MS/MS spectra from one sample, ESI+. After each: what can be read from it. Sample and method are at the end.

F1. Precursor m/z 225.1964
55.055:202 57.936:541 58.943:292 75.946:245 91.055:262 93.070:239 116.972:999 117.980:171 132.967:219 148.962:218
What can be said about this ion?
Composition C13H25N2O+; not identified further. Much of the strong signal is not assigned to this ion. tR 1426 s.

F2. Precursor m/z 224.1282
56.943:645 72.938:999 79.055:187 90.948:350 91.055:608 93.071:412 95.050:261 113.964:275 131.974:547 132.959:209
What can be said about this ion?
Composition C12H18NO3+; not identified further. Much of the strong signal is not assigned to this ion. tR 1427 s.

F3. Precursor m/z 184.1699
55.055:47[C4H7+] 69.070:144[C5H9+] 71.086:115[C5H11+] 81.070:42[C6H9+] 84.081:48[C5H10N+] 84.960:42 86.097:705[C5H12N+] 106.065:52 116.972:58 184.170:999[C11H22NO+ (precursor)]
Annotation?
Likely formula C11H21NO ([M+H]+, ion C11H22NO+). Confidence 0.89. tR 1429 s.

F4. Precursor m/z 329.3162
55.055:133[C4H7+] 57.071:461[C4H9+] 67.055:61[C5H7+] 71.086:222[C5H11+] 81.070:71[C6H9+] 85.101:55[C6H13+] 95.086:64[C7H11+] 98.984:126 268.264:999[C17H34NO+] 269.266:66
What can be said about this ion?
Likely N,N-dimethyl-3-(tetradecanoylamino)propan-1-amine oxide, CCCCCCCCCCCCCC(=O)NCCC[N+](C)(C)[O-] or a close isomer (C19H40N2O2, [M+H]+). Confidence 0.76. tR 1430 s.
Structure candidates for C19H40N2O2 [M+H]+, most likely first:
- N,N-dimethyl-3-(tetradecanoylamino)propan-1-amine oxide, CCCCCCCCCCCCCC(=O)NCCC[N+](C)(C)[O-] (76%)
- other (24%)

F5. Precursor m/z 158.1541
53.003:114 57.070:455[C4H9+] 58.066:724[C3H8N+] 76.933:287 81.070:76[C6H9+] 85.065:80[C5H9O+] 91.054:96 102.091:471[C5H12NO+] 115.054:117 158.154:999[C9H20NO+ (precursor)]
Annotation?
[M+H]+ of C9H19NO; best candidate, uncertain: 2,2,6,6-Tetramethyl-4-piperidinol, CC1(C)CC(O)CC(C)(C)N1. Confidence 0.51. tR 1430 s.
Structure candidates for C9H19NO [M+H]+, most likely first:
- 2,2,6,6-Tetramethyl-4-piperidinol, CC1(C)CC(O)CC(C)(C)N1 (51%)
- other (49%)

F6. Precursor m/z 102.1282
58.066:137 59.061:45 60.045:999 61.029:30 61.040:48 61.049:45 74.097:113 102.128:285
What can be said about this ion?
Composition C6H16N+; not identified further. Much of the strong signal is not assigned to this ion. tR 1432 s.

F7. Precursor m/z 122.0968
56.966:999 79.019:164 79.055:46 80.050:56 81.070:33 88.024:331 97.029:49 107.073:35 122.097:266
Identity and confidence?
Composition C8H12N+; not identified further. A better scan would help confirm this. Much of the strong signal is not assigned to this ion. tR 1432 s.

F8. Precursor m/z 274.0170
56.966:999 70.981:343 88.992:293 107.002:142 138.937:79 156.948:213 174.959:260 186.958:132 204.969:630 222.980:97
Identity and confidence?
Reads as inorganic or metal-containing ion. Confidence 0.80. tR 1432 s.

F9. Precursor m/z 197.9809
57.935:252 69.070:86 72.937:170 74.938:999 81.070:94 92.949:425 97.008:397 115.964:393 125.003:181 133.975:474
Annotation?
Reads as inorganic or metal-containing ion. Confidence 0.80. tR 1432 s.

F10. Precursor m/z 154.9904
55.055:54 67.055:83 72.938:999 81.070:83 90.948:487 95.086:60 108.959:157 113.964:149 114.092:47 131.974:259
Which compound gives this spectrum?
Probably not a sample metabolite as such: iron adduct ion, FeC4H7N2O+. Confidence 0.95. tR 1434 s.

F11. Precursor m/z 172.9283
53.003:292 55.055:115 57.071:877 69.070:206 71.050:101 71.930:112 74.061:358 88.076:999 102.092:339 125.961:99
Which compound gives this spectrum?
Unassigned. tR 1435 s.

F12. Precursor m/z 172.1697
53.003:423 55.055:240[C4H7+] 57.071:999[C4H9+ (*CCCC)] 69.070:135[C5H9+] 71.050:114[C4H7O+] 71.086:82[C5H11+ (*CCCCC)] 74.060:360[C3H8NO+] 88.076:708[C4H10NO+ (*CCCC(N)=O)] 102.092:234[C5H12NO+ (*CCCCC(N)=O)] 172.170:856[C10H22NO+ (precursor)]
What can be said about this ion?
Likely Decanamide, CCCCCCCCCC(N)=O (C10H21NO, [M+H]+). Confidence 0.70. tR 1435 s.
Structure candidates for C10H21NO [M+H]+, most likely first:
- Decanamide, CCCCCCCCCC(N)=O (70%)
- other (30%)

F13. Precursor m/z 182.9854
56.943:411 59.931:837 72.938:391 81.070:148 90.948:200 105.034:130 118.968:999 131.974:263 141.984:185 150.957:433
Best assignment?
Reads as inorganic or metal-containing ion. Confidence 0.80. tR 1437 s.

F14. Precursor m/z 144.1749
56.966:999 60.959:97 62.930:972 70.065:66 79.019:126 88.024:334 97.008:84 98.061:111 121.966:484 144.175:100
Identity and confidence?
Tentative composition C9H22N+. The call may need more than this one scan. Much of the strong signal is not assigned to this ion. tR 1439 s.

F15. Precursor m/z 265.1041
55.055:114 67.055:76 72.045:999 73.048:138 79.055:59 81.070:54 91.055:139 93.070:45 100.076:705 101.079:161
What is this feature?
Small ions: 100.076 C5H10NO+, 91.055 C7H7+, 81.070 C6H9+, 79.055 C6H7+, 67.055 C5H7+, 55.055 C4H7+. tR 1440 s.

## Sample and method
MS platform: Thermo-Fisher Q-Orbitrap MS/MS
Preparation in this study: UHPLC-Q-Exactive Orbitrap MS/MS of Chinese medicine extracts.
Title: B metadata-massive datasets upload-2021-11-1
